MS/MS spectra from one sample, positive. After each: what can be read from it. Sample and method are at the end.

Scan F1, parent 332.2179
major	173.1285 [C8H17N2O2+ loss of C7H13NO3]
moderate	187.1441 [C9H19N2O2+ loss of C6H11NO3] / 201.1233 [C9H17N2O3+ loss of C6H13NO2] / 101.0713 [C4H9N2O+]
minor	86.0970 [C5H12N+] / 128.1071 [C7H14NO+] / 215.1390 [C10H19N2O3+ loss of C5H11NO2] / 129.1024 [C6H13N2O+] / 84.0450 [C4H6NO+]
What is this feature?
C15H30N3O5+; most likely C15H29N3O5 as [M+H]+. No structure assigned. Confidence 0.97. Retention time: 3.2 min.
Structure candidates for C15H29N3O5 [M+H]+, most likely first: Thr-Val-Leu, CC(C)CC(NC(=O)C(NC(=O)C(N)C(C)O)C(C)C)C(=O)O, p=20%; Thr-Val-Ile, CCC(C)C(NC(=O)C(NC(=O)C(N)C(C)O)C(C)C)C(=O)O, p=14%; something else, p=66%

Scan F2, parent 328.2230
major	116.0709 [C5H10NO2+] / 185.1648 [C10H21N2O+ loss of C6H9NO3] / 86.0970 [C5H12N+]
moderate	229.1546 [C11H21N2O3+ loss of C5H9NO] / 215.1390 [C10H19N2O3+ loss of C6H11NO] / 213.1597 [C11H21N2O2+ loss of C5H9NO2]
minor	328.2231 [C16H30N3O4+ (precursor)] / 183.1493 [C10H19N2O+ loss of C6H11NO3] / 169.1335 / 197.1285
Which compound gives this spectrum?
C16H30N3O4+; most likely C16H29N3O4 as [M+H]+. No structure assigned. Likely class: Carboxylic acids and derivatives. Confidence 0.98. Retention time: 3.3 min.
Structure candidates for C16H29N3O4 [M+H]+, most likely first: Val-Leu-Pro, CC(C)CC(NC(=O)C(N)C(C)C)C(=O)N1CCCC1C(=O)O, p=30%; Val-Ile-Pro, CCC(C)C(NC(=O)C(N)C(C)C)C(=O)N1CCCC1C(=O)O, p=11%; Diprotin B, CC(C)CC(NC(=O)C1CCCN1C(=O)C(N)C(C)C)C(=O)O, p=6%; Leu-Val-Pro, CC(C)CC(N)C(=O)NC(C(=O)N1CCCC1C(=O)O)C(C)C, p=3%; CCC(C)C(NC(=O)C1CCCN1C(=O)C(N)C(C)C)C(=O)O, p=3%; something else, p=47%

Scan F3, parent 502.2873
major	86.0970 [C5H12N+]
moderate	129.1024 [C6H13N2O+] / 185.1648 [C10H21N2O+] / 213.1597 [C11H21N2O2+] / 215.1391 [C10H19N2O3+] / 84.0813 [C5H10N+] / 147.0764 [C5H11N2O3+] / 143.1179 [C7H15N2O+] / 171.1128 [C8H15N2O2+] / 243.1336 [C11H19N2O4+]
minor	290.1343 [C11H20N3O6+] / 84.0450 [C4H6NO+] / 260.1604 [C11H22N3O4+] / 157.0972 [C7H13N2O2+] / 130.0500 [C5H8NO3+] / 157.1334 [C8H17N2O+] / 185.1287 [C9H17N2O2+] / 201.0871 [C8H13N2O4+] / 187.1078 [C8H15N2O3+] / 197.1287 [C10H17N2O2+] / 242.1498 [C11H20N3O3+] / 102.0554 [C4H8NO2+] / 199.1805 [C11H23N2O+] / 240.1340 [C11H18N3O3+] / 171.1491 [C9H19N2O+] / 191.0661 [C6H11N2O5+] / 300.1545 / 215.1051 / 258.1451 [C11H20N3O4+] / 256.1662 [C12H22N3O3+] / 201.1232 [C9H17N2O3+] / 199.1079 [C9H15N2O3+] / 187.0715 [C7H11N2O4+] / 173.0918 [C7H13N2O3+] / 101.0713 [C4H9N2O+] / 148.0604 [C5H10NO4+]
Annotation?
C22H40N5O8+; most likely C22H39N5O8 as [M+H]+. No structure assigned. Confidence 0.84. Retention time: 3.3 min.

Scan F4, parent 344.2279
major	89.0603 [C4H9O2+] / 133.0860 [C6H13O3+]
moderate	327.2014 [C14H31O8+ loss of NH3] / 177.1122 [C8H17O4+ loss of C6H17NO4]
minor	86.0970 / 129.1024 / 116.0710 / 84.0814 / 239.1489 / 283.1751 / 201.1232 / 87.0447
Identity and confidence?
[M+NH4]+ of C14H30O8, probably heptaethylene glycol, OCCOCCOCCOCCOCCOCCOCCO. Likely class: Organooxygen compounds. Confidence 0.85. Retention time: 3.3 min.
Structure candidates for C14H30O8 [M+NH4]+, most likely first: heptaethylene glycol, OCCOCCOCCOCCOCCOCCOCCO, p=85%; something else, p=15%

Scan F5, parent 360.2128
major	86.0970 [C5H12N+] / 183.1128 [C9H15N2O2+ loss of C7H15NO4] / 132.1020 [C6H14NO2+] / 201.1233 [C9H17N2O3+ loss of C7H13NO3]
moderate	84.0450 [C4H6NO+] / 211.1077 [C10H15N2O3+ loss of C6H15NO3] / 229.1181 [C10H17N2O4+ loss of C6H13NO2] / 102.0553 [C4H8NO2+]
minor	138.0914 [C8H12NO+] / 215.1389 [C10H19N2O3+ loss of C6H11NO3] / 156.1019 [C8H14NO2+] / 118.0865 [C5H12NO2+] / 197.1284 [C10H17N2O2+ loss of C6H13NO4] / 155.1179 [C8H15N2O+] / 116.0708 [C5H10NO2+] / 231.1703 [C11H23N2O3+ loss of C5H7NO3] / 169.1333 [C9H17N2O+ loss of C7H13NO5] / 217.1368 / 243.1324 / 129.1022
Best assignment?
[M+H]+ of C16H29N3O6; a weak lead is Glu-Val-Ile, CCC(C)C(NC(=O)C(NC(=O)C(N)CCC(=O)O)C(C)C)C(=O)O or something close to it. Confidence 0.52. Retention time: 3.3 min.
Structure candidates for C16H29N3O6 [M+H]+, most likely first: Glu-Val-Ile, CCC(C)C(NC(=O)C(NC(=O)C(N)CCC(=O)O)C(C)C)C(=O)O, p=25%; Glu-Val-Leu, CC(C)CC(NC(=O)C(NC(=O)C(N)CCC(=O)O)C(C)C)C(=O)O, p=13%; something else, p=62%

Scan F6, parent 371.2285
major	86.0970 [C5H12N+] / 84.0450 [C4H6NO+]
moderate	129.0660 [C5H9N2O2+] / 141.1023 [C7H13N2O+] / 169.0972 [C8H13N2O2+] / 116.0709 [C5H10NO2+] / 240.0982 [C10H14N3O4+ loss of C7H17NO] / 129.1024 [C6H13N2O+] / 132.1021 [C6H14NO2+] / 84.0814 [C5H10N+] / 300.1921 [C14H26N3O4+ loss of C3H5NO]
minor	371.2303 [C17H31N4O5+ (precursor)] / 240.1348 [C11H18N3O3+ loss of C6H13NO2] / 212.1033 [C9H14N3O3+ loss of C8H17NO2] / 197.1285 [C10H17N2O2+ loss of C7H14N2O3] / 89.0603 / 243.1340 [C11H19N2O4+ loss of C6H12N2O] / 215.1389 [C10H19N2O3+ loss of C7H12N2O2] / 195.0764 [C9H11N2O3+ loss of C8H20N2O2] / 227.1029 [C10H15N2O4+ loss of C7H16N2O] / 211.1438 [C11H19N2O2+ loss of C6H12N2O3] / 256.1658 [C12H22N3O3+ loss of C5H9NO2] / 245.1131 [C10H17N2O5+ loss of C7H14N2] / 203.1392 [C9H19N2O3+ loss of C8H12N2O2] / 133.0858 / 157.0969 [C7H13N2O2+] / 115.0871 [C5H11N2O+] / 110.0717 [C5H8N3+] / 143.0816 [C6H11N2O2+] / 223.0724 / 171.1491 [C9H19N2O+] / 229.1557 [C11H21N2O3+ loss of C6H10N2O2] / 199.1082 [C9H15N2O3+ loss of C8H16N2O2] / 120.0810 [C8H10N+] / 201.1238 [C9H17N2O3+ loss of C8H14N2O2] / 133.0318
What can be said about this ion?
C17H31N4O5+; most likely C17H30N4O5 as [M+H]+. No structure assigned. Confidence 0.78. Retention time: 3.3 min.

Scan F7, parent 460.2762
major	86.0970 [C5H12N+]
moderate	187.1441 [C9H19N2O2+] / 129.1024 [C6H13N2O+] / 240.1343 [C11H18N3O3+]
minor	215.1391 [C10H19N2O3+] / 143.1179 [C7H15N2O+] / 258.1450 [C11H20N3O4+] / 173.1285 [C8H17N2O2+] / 200.1392 [C9H18N3O2+] / 201.1233 [C9H17N2O3+] / 171.1128 [C8H15N2O2+] / 157.0972 [C7H13N2O2+] / 242.1500 [C11H20N3O3+] / 84.0814 [C5H10N+] / 84.0450 [C4H6NO+] / 228.1343 [C10H18N3O3+] / 147.0763 [C5H11N2O3+] / 101.0714 [C4H9N2O+] / 353.2187 [C17H29N4O4+ loss of C3H9NO3] / 230.1134 [C9H16N3O4+] / 197.1285 [C10H17N2O2+] / 272.1612 [C12H22N3O4+ loss of C8H16N2O3] / 183.1131 [C9H15N2O2+] / 187.1084 [C8H15N2O3+] / 246.1450 [C10H20N3O4+] / 133.0610 [C4H9N2O3+] / 185.1287 [C9H17N2O2+] / 185.1651 [C10H21N2O+] / 203.1391 [C9H19N2O3+] / 130.0500 [C5H8NO3+] / 157.1338 [C8H17N2O+] / 120.0809 [C8H10N+] / 325.2237 [C16H29N4O3+ loss of C4H9NO4] / 230.0775 [C8H12N3O5+] / 148.0607 / 260.1603
Which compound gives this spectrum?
C20H38N5O7+; most likely C20H37N5O7 as [M+H]+. No structure assigned. Confidence 0.86. Retention time: 3.3 min.

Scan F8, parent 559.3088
major	86.0970 [C5H12N+]
moderate	199.1806 [C11H23N2O+] / 129.1025 [C6H13N2O+]
minor	84.0814 [C5H10N+] / 84.0450 [C4H6NO+] / 101.0715 [C4H9N2O+] / 357.1764 [C15H25N4O6+] / 143.1181 [C7H15N2O+] / 201.1235 [C9H17N2O3+] / 227.1754 [C12H23N2O2+] / 102.0554 [C4H8NO2+] / 157.1336 [C8H17N2O+] / 161.0920 [C6H13N2O3+] / 171.1129 [C8H15N2O2+] / 244.0928 [C9H14N3O5+] / 245.1860 [C12H25N2O3+] / 147.0765 [C5H11N2O3+] / 185.1286 [C9H17N2O2+] / 242.1499 [C11H20N3O3+] / 215.1391 [C10H19N2O3+] / 228.1341 [C10H18N3O3+] / 187.0715 [C7H11N2O4+] / 129.0661 [C5H9N2O2+] / 185.1647 [C10H21N2O+] / 243.1338 [C11H19N2O4+] / 183.1126 [C9H15N2O2+] / 197.1287 [C10H17N2O2+] / 130.0500 [C5H8NO3+] / 286.1402 [C12H20N3O5+] / 300.1559 [C13H22N3O5+] / 229.1188 [C10H17N2O4+] / 258.1087 [C10H16N3O5+] / 116.0711 [C5H10NO2+] / 201.0879 / 399.2249 [C18H31N4O6+ loss of C6H12N2O3] / 299.1711
What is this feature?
Tentative composition C24H43N6O9+. Another ion of the same compound would help confirm this. Confidence 0.81. Retention time: 3.3 min.

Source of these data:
Source given for the study: environmental samples
MS platform: Q Exactive
Run details: material: seawater dissolved organic matter; method: positive mode; extract: PPL solid-phase extraction
Data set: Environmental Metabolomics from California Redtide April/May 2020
